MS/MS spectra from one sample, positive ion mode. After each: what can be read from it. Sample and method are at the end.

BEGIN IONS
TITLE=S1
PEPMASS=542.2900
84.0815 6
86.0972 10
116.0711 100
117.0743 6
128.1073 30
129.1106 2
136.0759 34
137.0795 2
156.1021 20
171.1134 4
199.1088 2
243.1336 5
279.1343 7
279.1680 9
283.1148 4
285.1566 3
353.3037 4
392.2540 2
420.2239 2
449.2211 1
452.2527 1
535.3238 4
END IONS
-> By mass alone: 116.0711 C5H10NO2+, 86.0972 C5H12N+, 84.0815 C5H10N+. Tentative formulas, best first: C26H44N3O7S+, score 0.10. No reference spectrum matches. Retention time: 10.1 min.

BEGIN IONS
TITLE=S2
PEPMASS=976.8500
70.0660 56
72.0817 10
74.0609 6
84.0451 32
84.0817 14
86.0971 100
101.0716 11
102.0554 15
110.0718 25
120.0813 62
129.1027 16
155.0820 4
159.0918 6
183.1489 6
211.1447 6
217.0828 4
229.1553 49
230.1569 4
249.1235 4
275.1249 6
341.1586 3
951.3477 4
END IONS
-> By mass alone: 159.0918 C10H11N2+, 120.0813 C8H10N+, 110.0718 C5H8N3+, 102.0554 C4H8NO2+, 101.0716 C4H9N2O+, 86.0971 C5H12N+, 84.0817 C5H10N+, 84.0451 C4H6NO+, 74.0609 C3H8NO+, 72.0817 C4H10N+, 70.0660 C4H8N+. Possible markers: 120.0813 (phenylalanine immonium), 110.0718 (histidine immonium), 86.0971 (leucine or isoleucine immonium). No formula scored well. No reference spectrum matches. Retention time: 9.7 min.

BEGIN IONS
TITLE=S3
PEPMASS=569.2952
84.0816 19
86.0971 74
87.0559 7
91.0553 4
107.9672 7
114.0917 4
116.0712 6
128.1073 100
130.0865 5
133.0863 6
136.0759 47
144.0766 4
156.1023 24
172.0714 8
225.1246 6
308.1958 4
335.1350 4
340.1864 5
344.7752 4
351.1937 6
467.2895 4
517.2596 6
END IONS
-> By mass alone: 116.0712 C5H10NO2+, 87.0559 C3H7N2O+, 86.0971 C5H12N+, 84.0816 C5H10N+. Possible markers: 86.0971 (leucine or isoleucine immonium), 84.0816 (lysine or pipecolate immonium). No formula scored well. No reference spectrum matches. Retention time: 10.1 min.

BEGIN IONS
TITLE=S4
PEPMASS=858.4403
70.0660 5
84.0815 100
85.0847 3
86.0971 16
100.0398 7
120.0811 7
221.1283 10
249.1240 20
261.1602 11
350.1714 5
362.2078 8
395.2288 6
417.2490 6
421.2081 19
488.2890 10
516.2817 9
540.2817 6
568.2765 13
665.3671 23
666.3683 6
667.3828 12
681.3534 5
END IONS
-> By mass alone: 120.0811 C8H10N+, 100.0398 C4H6NO2+, 86.0971 C5H12N+, 84.0815 C5H10N+, 70.0660 C4H8N+. Possible markers: 86.0971 (leucine or isoleucine immonium), 84.0815 (lysine or pipecolate immonium). No formula scored well. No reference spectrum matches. Retention time: 10.3 min.

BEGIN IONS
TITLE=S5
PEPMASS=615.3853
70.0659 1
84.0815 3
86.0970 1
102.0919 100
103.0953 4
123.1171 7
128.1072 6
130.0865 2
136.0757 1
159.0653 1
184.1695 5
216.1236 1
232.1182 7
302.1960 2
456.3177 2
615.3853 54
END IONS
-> By mass alone: 123.1171 C9H15+, 102.0919 C5H12NO+. Tentative formulas, best first: C31H55N2O10+, score 0.20. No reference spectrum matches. Retention time: 10.2 min.

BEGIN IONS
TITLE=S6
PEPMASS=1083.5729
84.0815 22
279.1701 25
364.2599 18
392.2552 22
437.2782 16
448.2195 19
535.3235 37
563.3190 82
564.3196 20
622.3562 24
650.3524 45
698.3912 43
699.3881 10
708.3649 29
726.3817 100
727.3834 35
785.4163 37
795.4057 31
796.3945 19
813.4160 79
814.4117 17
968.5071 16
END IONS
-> By mass alone: 84.0815 C5H10N+. Possible markers: 84.0815 (lysine or pipecolate immonium). No formula scored well. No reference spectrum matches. Retention time: 10.3 min.

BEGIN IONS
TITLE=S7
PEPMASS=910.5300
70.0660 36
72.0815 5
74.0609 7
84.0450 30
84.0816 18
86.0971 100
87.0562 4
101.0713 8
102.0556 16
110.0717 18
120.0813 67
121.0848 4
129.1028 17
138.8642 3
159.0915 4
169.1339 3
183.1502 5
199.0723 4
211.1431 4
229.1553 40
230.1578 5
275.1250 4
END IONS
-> By mass alone: 129.1028 C6H13N2O+, 120.0813 C8H10N+, 110.0717 C5H8N3+, 102.0556 C4H8NO2+, 101.0713 C4H9N2O+, 86.0971 C5H12N+, 84.0816 C5H10N+, 84.0450 C4H6NO+, 74.0609 C3H8NO+, 72.0815 C4H10N+, 70.0660 C4H8N+. Possible markers: 120.0813 (phenylalanine immonium), 110.0717 (histidine immonium), 86.0971 (leucine or isoleucine immonium). No formula scored well. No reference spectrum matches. Retention time: 9.9 min.

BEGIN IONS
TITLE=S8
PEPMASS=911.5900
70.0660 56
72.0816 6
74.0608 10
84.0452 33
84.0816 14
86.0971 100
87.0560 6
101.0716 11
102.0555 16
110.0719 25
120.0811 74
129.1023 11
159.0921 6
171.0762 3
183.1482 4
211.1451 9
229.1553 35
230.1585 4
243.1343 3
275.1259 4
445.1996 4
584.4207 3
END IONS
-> By mass alone: 159.0921 C10H11N2+, 120.0811 C8H10N+, 102.0555 C4H8NO2+, 101.0716 C4H9N2O+, 87.0560 C3H7N2O+, 86.0971 C5H12N+, 84.0816 C5H10N+, 84.0452 C4H6NO+, 74.0608 C3H8NO+, 72.0816 C4H10N+, 70.0660 C4H8N+. Possible markers: 120.0811 (phenylalanine immonium), 86.0971 (leucine or isoleucine immonium), 84.0452 (glutamate or glutamine fragment). No formula scored well. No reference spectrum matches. Retention time: 9.8 min.

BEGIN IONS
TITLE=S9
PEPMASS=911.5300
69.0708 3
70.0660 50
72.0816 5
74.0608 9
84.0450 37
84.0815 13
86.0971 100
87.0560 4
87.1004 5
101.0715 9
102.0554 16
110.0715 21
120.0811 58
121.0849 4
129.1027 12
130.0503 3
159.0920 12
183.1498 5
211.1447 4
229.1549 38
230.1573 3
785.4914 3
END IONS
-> By mass alone: 159.0920 C10H11N2+, 120.0811 C8H10N+, 110.0715 C5H8N3+, 102.0554 C4H8NO2+, 101.0715 C4H9N2O+, 86.0971 C5H12N+, 84.0815 C5H10N+, 84.0450 C4H6NO+, 74.0608 C3H8NO+, 70.0660 C4H8N+. Possible markers: 120.0811 (phenylalanine immonium), 110.0715 (histidine immonium), 86.0971 (leucine or isoleucine immonium). No formula scored well. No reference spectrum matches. Retention time: 9.6 min.

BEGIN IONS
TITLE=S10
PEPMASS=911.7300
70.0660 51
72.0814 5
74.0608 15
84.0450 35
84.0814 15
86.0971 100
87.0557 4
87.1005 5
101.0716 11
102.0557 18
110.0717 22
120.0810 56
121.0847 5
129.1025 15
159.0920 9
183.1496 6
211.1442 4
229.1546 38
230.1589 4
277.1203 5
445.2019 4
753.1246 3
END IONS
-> By mass alone: 159.0920 C10H11N2+, 120.0810 C8H10N+, 110.0717 C5H8N3+, 102.0557 C4H8NO2+, 101.0716 C4H9N2O+, 86.0971 C5H12N+, 84.0814 C5H10N+, 84.0450 C4H6NO+, 74.0608 C3H8NO+, 70.0660 C4H8N+. Possible markers: 120.0810 (phenylalanine immonium), 110.0717 (histidine immonium), 86.0971 (leucine or isoleucine immonium). No formula scored well. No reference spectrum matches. Retention time: 9.7 min.

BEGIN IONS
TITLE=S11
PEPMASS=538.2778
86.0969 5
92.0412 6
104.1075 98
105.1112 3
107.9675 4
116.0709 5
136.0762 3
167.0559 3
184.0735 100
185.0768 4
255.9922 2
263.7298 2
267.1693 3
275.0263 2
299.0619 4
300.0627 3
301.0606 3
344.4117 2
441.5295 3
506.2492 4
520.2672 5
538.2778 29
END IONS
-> By mass alone: 104.1075 C5H14NO+, 86.0969 C5H12N+. Possible markers: 104.1075 (choline). No formula scored well. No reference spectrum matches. Retention time: 10.0 min.

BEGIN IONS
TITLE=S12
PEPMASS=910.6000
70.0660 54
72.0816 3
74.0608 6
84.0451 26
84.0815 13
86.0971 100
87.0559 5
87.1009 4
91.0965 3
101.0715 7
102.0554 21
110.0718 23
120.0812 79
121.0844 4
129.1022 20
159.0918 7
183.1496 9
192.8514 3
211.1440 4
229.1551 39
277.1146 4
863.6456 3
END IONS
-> By mass alone: 159.0918 C10H11N2+, 120.0812 C8H10N+, 110.0718 C5H8N3+, 102.0554 C4H8NO2+, 101.0715 C4H9N2O+, 87.0559 C3H7N2O+, 86.0971 C5H12N+, 84.0815 C5H10N+, 84.0451 C4H6NO+, 74.0608 C3H8NO+, 70.0660 C4H8N+. Possible markers: 120.0812 (phenylalanine immonium), 110.0718 (histidine immonium), 86.0971 (leucine or isoleucine immonium). No formula scored well. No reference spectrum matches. Retention time: 9.6 min.

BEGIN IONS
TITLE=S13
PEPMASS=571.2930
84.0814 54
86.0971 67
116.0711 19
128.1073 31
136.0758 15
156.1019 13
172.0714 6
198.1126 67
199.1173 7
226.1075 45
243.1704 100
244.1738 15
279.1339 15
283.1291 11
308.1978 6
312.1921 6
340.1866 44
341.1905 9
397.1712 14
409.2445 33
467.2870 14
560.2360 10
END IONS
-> By mass alone: 116.0711 C5H10NO2+, 86.0971 C5H12N+, 84.0814 C5H10N+. Possible markers: 86.0971 (leucine or isoleucine immonium), 84.0814 (lysine or pipecolate immonium). No formula scored well. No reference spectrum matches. Retention time: 10.1 min.

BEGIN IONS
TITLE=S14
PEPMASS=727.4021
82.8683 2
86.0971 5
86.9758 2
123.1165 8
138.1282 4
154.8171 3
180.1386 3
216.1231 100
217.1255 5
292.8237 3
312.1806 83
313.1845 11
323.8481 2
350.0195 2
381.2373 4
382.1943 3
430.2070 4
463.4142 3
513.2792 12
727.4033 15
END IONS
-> Tentative formulas, best first: C36H59N2O13+, score 0.10. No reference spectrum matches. Retention time: 9.9 min.

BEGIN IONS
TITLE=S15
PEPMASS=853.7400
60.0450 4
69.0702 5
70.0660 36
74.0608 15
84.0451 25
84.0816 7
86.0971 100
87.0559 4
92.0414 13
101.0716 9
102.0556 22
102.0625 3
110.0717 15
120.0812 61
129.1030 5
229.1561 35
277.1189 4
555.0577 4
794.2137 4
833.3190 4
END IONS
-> By mass alone: 120.0812 C8H10N+, 110.0717 C5H8N3+, 102.0556 C4H8NO2+, 101.0716 C4H9N2O+, 86.0971 C5H12N+, 84.0816 C5H10N+, 84.0451 C4H6NO+, 74.0608 C3H8NO+, 70.0660 C4H8N+. Possible markers: 120.0812 (phenylalanine immonium), 86.0971 (leucine or isoleucine immonium), 84.0451 (glutamate or glutamine fragment). No formula scored well. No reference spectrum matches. Retention time: 10.0 min.

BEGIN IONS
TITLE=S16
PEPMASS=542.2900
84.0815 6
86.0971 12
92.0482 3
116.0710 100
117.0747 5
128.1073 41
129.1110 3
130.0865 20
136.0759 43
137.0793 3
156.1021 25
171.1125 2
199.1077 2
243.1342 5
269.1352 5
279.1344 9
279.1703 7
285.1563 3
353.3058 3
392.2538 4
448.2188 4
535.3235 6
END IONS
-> By mass alone: 116.0710 C5H10NO2+, 86.0971 C5H12N+, 84.0815 C5H10N+. Tentative formulas, best first: C26H44N3O7S+, score 0.13. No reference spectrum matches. Retention time: 10.3 min.

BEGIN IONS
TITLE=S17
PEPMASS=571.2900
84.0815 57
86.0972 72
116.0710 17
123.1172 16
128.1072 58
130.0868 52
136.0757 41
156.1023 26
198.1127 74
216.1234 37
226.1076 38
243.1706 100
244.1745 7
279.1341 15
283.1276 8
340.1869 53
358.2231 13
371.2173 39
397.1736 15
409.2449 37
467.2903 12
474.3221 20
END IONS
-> By mass alone: 123.1172 C9H15+, 116.0710 C5H10NO2+, 86.0972 C5H12N+, 84.0815 C5H10N+. Possible markers: 86.0972 (leucine or isoleucine immonium), 84.0815 (lysine or pipecolate immonium). No formula scored well. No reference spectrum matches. Retention time: 10.4 min.

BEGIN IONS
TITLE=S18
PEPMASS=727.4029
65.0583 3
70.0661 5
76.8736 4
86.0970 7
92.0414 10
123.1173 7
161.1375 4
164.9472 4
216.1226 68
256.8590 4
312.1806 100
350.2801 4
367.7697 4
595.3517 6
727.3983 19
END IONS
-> By mass alone: 123.1173 C9H15+, 86.0970 C5H12N+, 70.0661 C4H8N+. No formula scored well. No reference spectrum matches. Retention time: 9.8 min.

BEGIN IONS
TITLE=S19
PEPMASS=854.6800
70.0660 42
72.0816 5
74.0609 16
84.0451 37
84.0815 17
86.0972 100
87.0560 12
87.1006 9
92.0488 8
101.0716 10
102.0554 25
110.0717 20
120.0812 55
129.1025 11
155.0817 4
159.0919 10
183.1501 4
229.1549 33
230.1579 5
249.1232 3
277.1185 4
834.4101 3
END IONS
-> By mass alone: 159.0919 C10H11N2+, 120.0812 C8H10N+, 110.0717 C5H8N3+, 102.0554 C4H8NO2+, 101.0716 C4H9N2O+, 87.0560 C3H7N2O+, 86.0972 C5H12N+, 84.0815 C5H10N+, 84.0451 C4H6NO+, 74.0609 C3H8NO+, 72.0816 C4H10N+, 70.0660 C4H8N+. Possible markers: 120.0812 (phenylalanine immonium), 110.0717 (histidine immonium), 86.0972 (leucine or isoleucine immonium). No formula scored well. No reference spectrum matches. Retention time: 9.6 min.

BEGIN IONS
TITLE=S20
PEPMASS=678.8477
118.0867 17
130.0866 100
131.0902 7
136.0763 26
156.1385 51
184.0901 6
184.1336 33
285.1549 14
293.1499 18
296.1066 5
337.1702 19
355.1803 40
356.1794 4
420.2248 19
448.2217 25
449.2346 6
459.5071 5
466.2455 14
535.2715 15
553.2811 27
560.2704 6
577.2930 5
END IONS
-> By mass alone: 136.0763 C8H10NO+, 118.0867 C5H12NO2+. Possible markers: 136.0763 (tyrosine immonium). No formula scored well. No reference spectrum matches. Retention time: 9.9 min.

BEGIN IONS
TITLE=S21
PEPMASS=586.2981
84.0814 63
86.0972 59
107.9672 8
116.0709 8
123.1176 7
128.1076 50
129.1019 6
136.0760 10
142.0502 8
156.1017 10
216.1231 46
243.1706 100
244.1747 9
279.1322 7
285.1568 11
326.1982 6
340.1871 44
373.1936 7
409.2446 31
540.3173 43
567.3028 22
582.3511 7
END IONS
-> By mass alone: 142.0502 C6H8NO3+, 128.1076 C7H14NO+, 123.1176 C9H15+, 116.0709 C5H10NO2+, 86.0972 C5H12N+, 84.0814 C5H10N+. Possible markers: 86.0972 (leucine or isoleucine immonium), 84.0814 (lysine or pipecolate immonium). No formula scored well. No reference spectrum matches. Retention time: 9.9 min.

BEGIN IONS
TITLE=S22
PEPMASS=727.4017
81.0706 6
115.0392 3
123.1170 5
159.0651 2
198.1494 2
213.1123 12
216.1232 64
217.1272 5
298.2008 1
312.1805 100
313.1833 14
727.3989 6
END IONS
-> By mass alone: 81.0706 C6H9+. Tentative formulas, best first: C36H59N2O13+, score 0.17. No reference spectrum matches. Retention time: 10.0 min.

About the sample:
Species: Nostoc punctiforme
MS platform: Q Exactive
Preparation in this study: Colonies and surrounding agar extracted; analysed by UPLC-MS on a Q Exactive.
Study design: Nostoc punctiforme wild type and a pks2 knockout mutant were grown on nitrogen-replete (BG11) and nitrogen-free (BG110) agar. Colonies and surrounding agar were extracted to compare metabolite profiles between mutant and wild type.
Extract: colony and surrounding agar
Strain: ATCC 29133 (PCC 73102)
Genotype: wild type
Title: Nostoc punctiforme ATCC 29133
